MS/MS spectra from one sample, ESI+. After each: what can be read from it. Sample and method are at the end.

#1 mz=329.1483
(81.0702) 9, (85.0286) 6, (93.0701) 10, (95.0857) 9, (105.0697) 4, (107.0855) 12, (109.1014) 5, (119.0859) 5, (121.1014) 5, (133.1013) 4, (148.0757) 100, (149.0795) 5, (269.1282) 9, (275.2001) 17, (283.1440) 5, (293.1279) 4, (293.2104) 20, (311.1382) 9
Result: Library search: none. Formula candidates: C18H21N2O4+ (score 0.75, explains 82%). The first would be C18H20N2O4 as [M+H]+. Assuming C18H21N2O4+: fragment formulas: 148.0757 C9H10NO+, 107.0855 C8H11+, 93.0701 C7H9+. RT = 4.3 min

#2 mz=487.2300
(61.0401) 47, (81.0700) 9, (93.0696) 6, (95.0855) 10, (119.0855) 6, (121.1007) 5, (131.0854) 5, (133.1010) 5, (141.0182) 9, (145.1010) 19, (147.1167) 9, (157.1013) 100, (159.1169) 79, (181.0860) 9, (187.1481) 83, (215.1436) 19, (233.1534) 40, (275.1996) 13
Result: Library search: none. Formula: undetermined. Small ions: 159.1169 C12H15+, 157.1013 C12H13+, 147.1167 C11H15+, 145.1010 C11H13+, 141.0182 C6H5O4+, 95.0855 C7H11+, 93.0696 C7H9+, 81.0700 C6H9+. RT = 3.8 min

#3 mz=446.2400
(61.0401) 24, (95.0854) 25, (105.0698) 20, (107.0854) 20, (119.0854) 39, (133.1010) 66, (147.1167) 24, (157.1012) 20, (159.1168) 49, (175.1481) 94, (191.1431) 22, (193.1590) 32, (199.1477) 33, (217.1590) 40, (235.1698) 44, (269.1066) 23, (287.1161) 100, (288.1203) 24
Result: Main product ions: 175.1481 C13H19+, 159.1168 C12H15+, 133.1010 C10H13+. Likely formula C21H32O9 ([M+NH4]+, ion C21H36NO9+). RT = 3.3 min

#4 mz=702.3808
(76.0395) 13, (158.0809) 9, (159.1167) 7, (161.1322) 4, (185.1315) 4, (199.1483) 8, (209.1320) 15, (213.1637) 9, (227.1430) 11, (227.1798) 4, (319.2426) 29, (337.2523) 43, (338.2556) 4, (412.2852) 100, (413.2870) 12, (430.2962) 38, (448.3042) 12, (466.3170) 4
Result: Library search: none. Formula: undetermined. Small ions: 159.1167 C12H15+, 158.0809 C7H12NO3+, 76.0395 C2H6NO2+. RT = 3.6 min

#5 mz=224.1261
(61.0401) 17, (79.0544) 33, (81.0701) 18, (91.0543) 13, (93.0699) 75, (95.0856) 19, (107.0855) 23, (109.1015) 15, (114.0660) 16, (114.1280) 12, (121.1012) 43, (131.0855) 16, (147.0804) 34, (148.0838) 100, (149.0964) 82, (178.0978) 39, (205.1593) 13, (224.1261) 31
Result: Tentative composition C10H19NNaO3+. This ion alone may not settle the call. RT = 3.8 min

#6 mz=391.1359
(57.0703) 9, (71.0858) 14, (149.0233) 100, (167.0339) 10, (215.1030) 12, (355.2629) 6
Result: Likely formula C18H24O8 ([M+Na]+, ion C18H24NaO8+). Class: Organooxygen compounds. A better scan would help confirm this. RT = 4.3 min

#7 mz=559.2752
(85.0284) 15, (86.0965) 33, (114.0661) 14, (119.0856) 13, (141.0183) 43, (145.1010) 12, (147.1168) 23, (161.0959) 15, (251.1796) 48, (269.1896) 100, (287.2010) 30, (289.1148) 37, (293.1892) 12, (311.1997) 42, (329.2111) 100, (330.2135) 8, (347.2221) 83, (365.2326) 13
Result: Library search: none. Formula candidates: C28H39N4O8+ (score 0.16, explains 100%). Small ions: 147.1168 C11H15+, 145.1010 C11H13+, 141.0183 C6H5O4+, 119.0856 C9H11+, 114.0661 C4H8N3O+, 86.0965 C5H12N+, 85.0284 C4H5O2+. Possible markers: 86.0965 (leucine or isoleucine immonium). RT = 2.9 min

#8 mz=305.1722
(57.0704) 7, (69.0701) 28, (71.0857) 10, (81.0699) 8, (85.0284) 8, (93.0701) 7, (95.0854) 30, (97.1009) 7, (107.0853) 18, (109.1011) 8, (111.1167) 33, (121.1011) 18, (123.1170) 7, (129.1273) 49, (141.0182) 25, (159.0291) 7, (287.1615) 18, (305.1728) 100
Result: Peaks explained: 129.1273 C8H17O+, 111.1167 C8H15+, 95.0854 C7H11+, 69.0701 C5H9+. Tentative composition C16H26NaO4+. RT = 4.4 min

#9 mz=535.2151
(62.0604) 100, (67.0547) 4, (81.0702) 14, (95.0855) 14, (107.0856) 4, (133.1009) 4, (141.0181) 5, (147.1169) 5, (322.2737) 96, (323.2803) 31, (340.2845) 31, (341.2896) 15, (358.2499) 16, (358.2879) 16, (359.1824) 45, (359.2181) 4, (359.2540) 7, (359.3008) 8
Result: Peaks explained: 359.1824 C19H28NaO5+, 147.1169 C11H15+, 95.0855 C7H11+, 81.0702 C6H9+. Likely formula C25H36O11 ([M+Na]+, ion C25H36NaO11+). Some main peaks are unassigned, so the spectrum may be mixed. RT = 4.3 min

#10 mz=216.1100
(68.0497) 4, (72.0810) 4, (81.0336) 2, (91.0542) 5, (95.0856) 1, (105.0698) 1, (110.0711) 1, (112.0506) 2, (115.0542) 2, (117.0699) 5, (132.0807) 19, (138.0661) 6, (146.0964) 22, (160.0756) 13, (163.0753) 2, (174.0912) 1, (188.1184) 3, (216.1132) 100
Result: Fragment formulas: 146.0964 C10H12N+, 132.0807 C9H10N+. Tentative composition C12H14N3O+. RT = 2.9 min

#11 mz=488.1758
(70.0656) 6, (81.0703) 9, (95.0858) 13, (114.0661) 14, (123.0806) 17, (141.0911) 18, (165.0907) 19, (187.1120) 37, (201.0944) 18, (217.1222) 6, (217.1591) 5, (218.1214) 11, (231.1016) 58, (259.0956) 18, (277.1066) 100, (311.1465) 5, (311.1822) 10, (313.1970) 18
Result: Peaks explained: 277.1066 C15H17O5+, 231.1016 C14H15O3+, 187.1120 C13H15O+. Likely formula C21H26O12 ([M+NH4]+, ion C21H30NO12+). RT = 2.9 min

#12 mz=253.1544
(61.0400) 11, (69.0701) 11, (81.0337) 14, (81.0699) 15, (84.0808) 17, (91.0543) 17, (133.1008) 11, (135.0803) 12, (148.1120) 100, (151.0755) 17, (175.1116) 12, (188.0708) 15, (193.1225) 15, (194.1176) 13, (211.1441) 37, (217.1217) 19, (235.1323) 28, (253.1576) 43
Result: Tentative composition C13H21N2O3+. This ion alone may not settle the call. RT = 3.4 min

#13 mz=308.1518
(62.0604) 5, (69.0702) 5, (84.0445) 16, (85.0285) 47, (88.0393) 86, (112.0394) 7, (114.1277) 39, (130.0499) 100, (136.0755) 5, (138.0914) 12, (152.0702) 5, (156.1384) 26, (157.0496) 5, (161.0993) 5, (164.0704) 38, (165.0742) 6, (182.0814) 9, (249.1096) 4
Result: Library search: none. Formula candidates: C13H26NO5S+ (score 0.77, explains 91%). The first would be C13H25NO5S as [M+H]+. Assuming C13H26NO5S+: peaks explained: 130.0499 C5H8NO3+, 88.0393 C3H6NO2+. RT = 3.0 min

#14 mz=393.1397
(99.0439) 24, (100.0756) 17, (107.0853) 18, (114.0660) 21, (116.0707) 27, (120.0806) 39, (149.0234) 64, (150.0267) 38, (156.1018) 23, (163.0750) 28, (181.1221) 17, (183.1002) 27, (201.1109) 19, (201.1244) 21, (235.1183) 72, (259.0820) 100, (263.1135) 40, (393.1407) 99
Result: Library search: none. Formula candidates: C17H21N4O7+ (score 0.53, explains 96%). The first would be C17H20N4O7 as [M+H]+. Assuming C17H21N4O7+: main product ions: 263.1135 C12H15N4O3+, 163.0750 C10H11O2+, 149.0234 C8H5O3+, 120.0806 C8H10N+, 116.0707 C5H10NO2+, 99.0439 C5H7O2+. RT = 2.8 min

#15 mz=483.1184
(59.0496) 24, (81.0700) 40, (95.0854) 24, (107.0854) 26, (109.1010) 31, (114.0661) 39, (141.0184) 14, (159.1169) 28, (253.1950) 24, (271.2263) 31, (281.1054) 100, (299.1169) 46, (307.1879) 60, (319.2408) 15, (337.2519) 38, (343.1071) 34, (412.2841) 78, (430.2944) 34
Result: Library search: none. Formula: undetermined. Small ions: 159.1169 C12H15+, 141.0184 C6H5O4+, 114.0661 C4H8N3O+, 109.1010 C8H13+, 107.0854 C8H11+, 95.0854 C7H11+, 81.0700 C6H9+, 59.0496 C3H7O+. RT = 4.5 min

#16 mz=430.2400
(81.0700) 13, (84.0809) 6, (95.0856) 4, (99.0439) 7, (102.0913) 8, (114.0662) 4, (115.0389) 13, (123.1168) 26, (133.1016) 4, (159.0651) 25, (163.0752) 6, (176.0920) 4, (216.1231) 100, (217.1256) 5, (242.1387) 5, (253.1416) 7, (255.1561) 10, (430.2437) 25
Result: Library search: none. Formula candidates: C19H37NNaO8+ (score 0.14, explains 93%). Small ions: 159.0651 C7H11O4+, 123.1168 C9H15+, 115.0389 C5H7O3+, 102.0913 C5H12NO+, 99.0439 C5H7O2+, 84.0809 C5H10N+, 81.0700 C6H9+. RT = 3.1 min

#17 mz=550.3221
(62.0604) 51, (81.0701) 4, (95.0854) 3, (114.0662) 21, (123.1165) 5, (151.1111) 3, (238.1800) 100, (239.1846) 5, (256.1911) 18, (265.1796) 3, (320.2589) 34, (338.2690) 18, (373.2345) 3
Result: Assigned ions: 320.2589 C20H34NO2+, 256.1911 C14H26NO3+, 238.1800 C14H24NO2+, 62.0604 C2H8NO+. Likely formula C26H47NO11 ([M+H]+, ion C26H48NO11+). RT = 3.8 min

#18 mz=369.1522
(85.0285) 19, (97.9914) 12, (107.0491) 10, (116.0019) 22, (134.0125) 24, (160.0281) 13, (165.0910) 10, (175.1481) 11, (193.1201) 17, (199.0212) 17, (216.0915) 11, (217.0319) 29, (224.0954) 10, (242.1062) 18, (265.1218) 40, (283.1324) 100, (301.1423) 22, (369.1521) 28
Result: Assigned ions: 217.0319 C6H10NaO7+, 199.0212 C6H8NaO6+, 193.1201 C10H18NaO2+, 85.0285 C4H5O2+. Tentative composition C16H26NaO8+. RT = 3.1 min

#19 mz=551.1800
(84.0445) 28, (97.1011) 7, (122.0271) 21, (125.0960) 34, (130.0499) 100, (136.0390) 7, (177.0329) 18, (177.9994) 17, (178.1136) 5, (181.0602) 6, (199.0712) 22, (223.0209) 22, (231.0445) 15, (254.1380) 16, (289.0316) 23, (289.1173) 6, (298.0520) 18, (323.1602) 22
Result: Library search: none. Formula: undetermined. Small ions: 130.0499 C5H8NO3+, 125.0960 C8H13O+, 97.1011 C7H13+, 84.0445 C4H6NO+. Possible markers: 84.0445 (glutamate or glutamine fragment). RT = 2.9 min

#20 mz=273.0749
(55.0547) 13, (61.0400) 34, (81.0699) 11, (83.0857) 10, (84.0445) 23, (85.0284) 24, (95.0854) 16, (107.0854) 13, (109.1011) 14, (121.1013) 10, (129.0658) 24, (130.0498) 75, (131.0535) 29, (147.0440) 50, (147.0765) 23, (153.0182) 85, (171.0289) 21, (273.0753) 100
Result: Main product ions: 171.0289 C7H7O5+, 153.0182 C7H5O4+, 147.0440 C9H7O2+, 85.0284 C4H5O2+, 55.0547 C4H7+. Likely formula C15H12O5 ([M+H]+, ion C15H13O5+). RT = 3.3 min

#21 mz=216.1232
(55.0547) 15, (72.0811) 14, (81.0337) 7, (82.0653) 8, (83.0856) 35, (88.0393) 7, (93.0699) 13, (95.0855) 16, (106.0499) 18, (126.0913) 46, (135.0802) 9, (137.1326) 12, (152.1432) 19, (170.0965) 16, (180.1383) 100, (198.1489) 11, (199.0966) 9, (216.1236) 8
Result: Peaks explained: 126.0913 C7H12NO+, 106.0499 C3H8NO3+, 83.0856 C6H11+. Likely formula C10H17NO4 ([M+H]+, ion C10H18NO4+). RT = 2.6 min

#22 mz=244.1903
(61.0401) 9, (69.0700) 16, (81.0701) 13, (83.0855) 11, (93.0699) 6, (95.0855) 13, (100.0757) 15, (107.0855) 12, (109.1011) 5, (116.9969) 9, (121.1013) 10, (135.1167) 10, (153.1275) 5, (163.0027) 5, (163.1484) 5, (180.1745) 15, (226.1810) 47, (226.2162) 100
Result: Fragment formulas: 226.1810 C13H24NO2+, 180.1745 C12H22N+, 69.0700 C5H9+. Likely formula C13H25NO3 ([M+H]+, ion C13H26NO3+). RT = 4.4 min.
Candidates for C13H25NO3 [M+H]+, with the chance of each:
- 13-amino-13-oxotridecanoic acid, NC(=O)CCCCCCCCCCCC(=O)O (in silico), p=0.09
- N-Undecanoylglycine, CCCCCCCCCCC(=O)NCC(=O)O, p=0.05
- none of these, p=0.86

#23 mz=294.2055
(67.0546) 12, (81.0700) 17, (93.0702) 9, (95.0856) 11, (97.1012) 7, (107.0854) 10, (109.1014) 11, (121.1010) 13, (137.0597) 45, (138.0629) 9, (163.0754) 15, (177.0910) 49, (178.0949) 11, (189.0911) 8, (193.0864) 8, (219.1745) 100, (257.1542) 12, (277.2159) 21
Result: Peaks explained: 219.1745 C15H23O+, 177.0910 C11H13O2+. Tentative composition C17H28NO3+. RT = 4.1 min

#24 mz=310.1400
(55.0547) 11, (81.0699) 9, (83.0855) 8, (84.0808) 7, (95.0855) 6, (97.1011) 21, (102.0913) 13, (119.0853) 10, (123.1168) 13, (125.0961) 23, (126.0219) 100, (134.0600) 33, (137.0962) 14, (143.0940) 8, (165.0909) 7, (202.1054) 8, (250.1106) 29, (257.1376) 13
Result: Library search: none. Formula: undetermined. Small ions: 137.0962 C9H13O+, 125.0961 C8H13O+, 123.1168 C9H15+, 119.0853 C9H11+, 102.0913 C5H12NO+, 97.1011 C7H13+, 81.0699 C6H9+, 55.0547 C4H7+. RT = 2.8 min

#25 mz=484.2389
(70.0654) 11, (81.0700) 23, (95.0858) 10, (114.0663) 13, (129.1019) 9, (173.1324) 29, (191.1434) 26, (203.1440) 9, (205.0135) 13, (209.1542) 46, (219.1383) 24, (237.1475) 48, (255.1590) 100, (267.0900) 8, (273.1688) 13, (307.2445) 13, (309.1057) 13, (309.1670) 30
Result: Fragments: 255.1590 C14H23O4+, 237.1475 C14H21O3+, 209.1542 C13H21O2+, 173.1324 C13H17+. Likely formula C20H34O12 ([M+NH4]+, ion C20H38NO12+). Class: Fatty Acyls. RT = 3.0 min

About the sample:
Sample origin: Homo sapiens
Mass spectrometer: Q Exactive
Preparation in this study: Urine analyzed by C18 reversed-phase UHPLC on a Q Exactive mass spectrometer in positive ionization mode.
Method: C18 RP-UHPLC positive mode, Q Exactive
Material: urine
Clinical group: type 1 diabetes
Data set: SEED Grants - - Urine
Keywords: GNPS, Urine, SEED Grants, Metabolomics
